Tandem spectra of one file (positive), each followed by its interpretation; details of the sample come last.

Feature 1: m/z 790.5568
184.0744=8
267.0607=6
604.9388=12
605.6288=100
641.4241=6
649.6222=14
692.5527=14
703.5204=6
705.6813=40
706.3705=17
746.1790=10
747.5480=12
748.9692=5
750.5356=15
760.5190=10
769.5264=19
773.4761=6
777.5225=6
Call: Ion formula probably C42H81NO10P+. Elutes at 48 s.

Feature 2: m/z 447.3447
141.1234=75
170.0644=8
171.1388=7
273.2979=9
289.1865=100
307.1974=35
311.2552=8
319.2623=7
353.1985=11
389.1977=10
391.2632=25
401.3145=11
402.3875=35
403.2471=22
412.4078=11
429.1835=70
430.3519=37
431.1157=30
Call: Ion formula probably C28H47O4+. Much of the strong signal is not assigned to this ion. Elutes at 648 s.

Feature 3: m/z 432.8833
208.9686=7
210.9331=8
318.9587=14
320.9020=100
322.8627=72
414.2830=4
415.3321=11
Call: Reads as inorganic or metal-containing ion. This scan alone may not settle the call. Elutes at 678 s.

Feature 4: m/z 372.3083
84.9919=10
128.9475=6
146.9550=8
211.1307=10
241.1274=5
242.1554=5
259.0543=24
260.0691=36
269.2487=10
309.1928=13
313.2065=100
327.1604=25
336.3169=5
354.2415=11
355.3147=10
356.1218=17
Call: Composition C21H42NO4+; not identified further. This scan alone may not settle the call. Much of the strong signal is not assigned to this ion. Elutes at 755 s.

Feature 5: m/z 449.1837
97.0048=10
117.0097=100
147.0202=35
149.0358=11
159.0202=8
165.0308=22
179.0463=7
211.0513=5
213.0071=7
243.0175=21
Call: Ion formula probably C20H35O7P2+. Elutes at 866 s.

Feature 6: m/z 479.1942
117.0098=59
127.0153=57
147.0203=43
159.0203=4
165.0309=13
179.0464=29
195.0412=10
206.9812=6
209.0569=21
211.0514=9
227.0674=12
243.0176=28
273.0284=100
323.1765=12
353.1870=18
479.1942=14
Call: Likely formula C21H36O8P2 ([M+H]+, ion C21H37O8P2+). Elutes at 900 s.
Chance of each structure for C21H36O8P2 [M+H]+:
- COP(=O)(OC)OCC1(CO)COP(Oc2ccc(C(C)(C)C)cc2C(C)(C)C)OC1 (in silico): 13%
- something else: 87%

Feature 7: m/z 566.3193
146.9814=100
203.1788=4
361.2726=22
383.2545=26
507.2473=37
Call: Neutral losses: C3H9N to 507.2473. Assigned ions: 507.2473 C25H41NaO7P+, 146.9814 C2H5NaO4P+. Probably LPC 20:4, C28H50NO7P, as [M+Na]+. Elutes at 901 s.

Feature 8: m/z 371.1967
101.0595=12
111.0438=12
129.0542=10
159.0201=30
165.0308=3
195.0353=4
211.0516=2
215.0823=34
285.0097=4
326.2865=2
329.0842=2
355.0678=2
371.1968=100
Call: Reads as metal adduct ion. Elutes at 926 s.

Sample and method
Source: Mus musculus
MS platform: LTQ Orbitrap Velos
Preparation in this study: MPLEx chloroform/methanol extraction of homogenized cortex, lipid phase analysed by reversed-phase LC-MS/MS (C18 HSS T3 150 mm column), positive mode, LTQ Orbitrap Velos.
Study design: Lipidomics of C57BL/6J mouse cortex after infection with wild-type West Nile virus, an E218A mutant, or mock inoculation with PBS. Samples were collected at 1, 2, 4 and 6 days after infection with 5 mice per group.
Strain: C57BL/6J
Time: 2 days
Material: brain cortex
Extract: MPLEx chloroform/methanol, lipid phase
Treatment: wild-type West Nile virus
Method: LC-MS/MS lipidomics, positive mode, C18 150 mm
Project: Mouse cortex lipidome response to West Nile Virus
